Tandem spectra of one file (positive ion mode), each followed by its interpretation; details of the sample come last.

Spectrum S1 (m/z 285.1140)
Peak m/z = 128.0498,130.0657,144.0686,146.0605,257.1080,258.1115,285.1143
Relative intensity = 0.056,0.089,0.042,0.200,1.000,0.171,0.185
Best ion formula, uncertain: C18H13N4+. Elutes at 9.7 min.

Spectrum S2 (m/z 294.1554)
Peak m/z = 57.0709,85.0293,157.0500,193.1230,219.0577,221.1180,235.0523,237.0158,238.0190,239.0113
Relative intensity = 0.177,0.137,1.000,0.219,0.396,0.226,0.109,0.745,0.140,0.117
Likely formula C12H20O7 ([M+NH4]+, ion C12H24NO7+). Much of the strong signal is not assigned to this ion. Elutes at 9.7 min.

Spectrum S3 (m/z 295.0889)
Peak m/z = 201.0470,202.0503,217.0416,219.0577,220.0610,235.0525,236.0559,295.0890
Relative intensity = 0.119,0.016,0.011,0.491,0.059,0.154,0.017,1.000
label = -,-,-,C12H12O2P+ loss of C6H4,-,-,-,C18H16O2P+ (precursor)
Likely O=P(Oc1ccccc1)(c1ccccc1)c1ccccc1 (C18H15O2P, [M+H]+). Class: Benzene and substituted derivatives. Elutes at 9.6 min.
Ranked candidates for C18H15O2P [M+H]+: O=P(Oc1ccccc1)(c1ccccc1)c1ccccc1: 74%; other: 26%

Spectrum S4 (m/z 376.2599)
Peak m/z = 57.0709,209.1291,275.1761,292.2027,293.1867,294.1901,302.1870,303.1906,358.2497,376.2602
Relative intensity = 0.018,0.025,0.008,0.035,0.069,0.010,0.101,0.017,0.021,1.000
label = C4H9+ (*C(C)(C)C),C11H17N2O2+,C16H23N2O2+ (*c1cc(NC(=O)C(C)(C)C)cc(NC(=O)C(C)(C)C)c1),C16H26N3O2+ (*Nc1cc(NC(=O)C(C)(C)C)cc(NC(=O)C(C)(C)C)c1),C16H25N2O3+ loss of C5H9N,-,C17H24N3O2+ loss of C4H10O,-,C21H32N3O2+ loss of H2O,C21H34N3O3+ (precursor)
Likely CC(C)(C)C(=O)Nc1cc(NC(=O)C(C)(C)C)cc(NC(=O)C(C)(C)C)c1 (C21H33N3O3, [M+H]+). Class: Benzene and substituted derivatives. Elutes at 9.6 min.
Ranked candidates for C21H33N3O3 [M+H]+: CC(C)(C)C(=O)Nc1cc(NC(=O)C(C)(C)C)cc(NC(=O)C(C)(C)C)c1: 76%; other: 24%

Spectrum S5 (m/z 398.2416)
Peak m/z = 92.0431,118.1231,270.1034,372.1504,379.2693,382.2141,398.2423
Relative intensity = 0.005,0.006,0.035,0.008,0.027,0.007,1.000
Best ion formula, uncertain: C21H33N3NaO3+. This ion alone may not settle the call. Elutes at 9.6 min.

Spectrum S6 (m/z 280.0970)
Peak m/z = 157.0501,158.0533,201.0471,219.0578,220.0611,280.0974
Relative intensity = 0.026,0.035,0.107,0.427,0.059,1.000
Best ion formula, uncertain: C18H16OP+. The selected precursor is its M+1 isotope peak. Elutes at 9.6 min.

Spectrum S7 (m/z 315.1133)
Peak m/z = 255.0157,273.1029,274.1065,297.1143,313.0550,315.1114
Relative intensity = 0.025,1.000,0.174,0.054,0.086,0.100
Precursor loses C2H2O to 273.1029. Candidate ion formulas, none certain: C20H15N2O2+, score 0.18. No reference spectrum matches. Elutes at 9.5 min.

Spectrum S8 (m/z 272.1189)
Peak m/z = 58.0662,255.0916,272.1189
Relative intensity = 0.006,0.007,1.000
Best ion formula, uncertain: C18H14N3+. Elutes at 9.6 min.

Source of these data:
Organism: Homo sapiens
Acquired on: Q Exactive
Study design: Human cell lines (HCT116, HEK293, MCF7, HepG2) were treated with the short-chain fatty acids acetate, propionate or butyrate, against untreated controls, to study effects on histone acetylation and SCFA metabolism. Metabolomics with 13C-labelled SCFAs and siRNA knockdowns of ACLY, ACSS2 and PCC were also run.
Material: cultured cells
Treatment: untreated
Title: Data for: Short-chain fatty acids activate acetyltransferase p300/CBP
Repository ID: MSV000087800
